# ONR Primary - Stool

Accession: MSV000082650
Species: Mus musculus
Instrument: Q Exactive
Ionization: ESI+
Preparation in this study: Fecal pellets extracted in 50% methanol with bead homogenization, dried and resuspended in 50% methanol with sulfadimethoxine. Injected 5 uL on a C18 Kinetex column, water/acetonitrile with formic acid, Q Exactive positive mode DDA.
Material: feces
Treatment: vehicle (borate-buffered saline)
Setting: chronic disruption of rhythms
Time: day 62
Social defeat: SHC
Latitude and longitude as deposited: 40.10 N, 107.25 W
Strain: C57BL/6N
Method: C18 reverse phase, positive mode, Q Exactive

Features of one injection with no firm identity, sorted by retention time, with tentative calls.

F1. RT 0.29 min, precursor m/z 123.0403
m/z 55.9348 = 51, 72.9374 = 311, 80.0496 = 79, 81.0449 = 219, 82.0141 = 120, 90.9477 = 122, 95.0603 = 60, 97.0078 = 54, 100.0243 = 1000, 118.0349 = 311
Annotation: Likely magnesium adduct ion: MgC4H7N2O+. This scan alone may not settle the call. Confidence 0.87.

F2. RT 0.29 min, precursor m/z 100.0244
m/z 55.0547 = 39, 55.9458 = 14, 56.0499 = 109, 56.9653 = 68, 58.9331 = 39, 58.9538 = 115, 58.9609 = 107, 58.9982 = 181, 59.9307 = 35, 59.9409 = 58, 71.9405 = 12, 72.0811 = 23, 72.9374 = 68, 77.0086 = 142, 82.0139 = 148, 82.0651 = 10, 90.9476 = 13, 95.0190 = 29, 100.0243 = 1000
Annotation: Likely magnesium adduct ion: MgC2H6NO2+. Confidence 0.58.

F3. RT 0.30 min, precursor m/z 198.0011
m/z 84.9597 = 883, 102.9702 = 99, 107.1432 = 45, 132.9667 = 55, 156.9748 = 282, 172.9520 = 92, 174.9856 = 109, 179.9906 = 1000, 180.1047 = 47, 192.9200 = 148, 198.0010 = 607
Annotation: Reads as inorganic or metal-containing ion. Confidence 0.80.
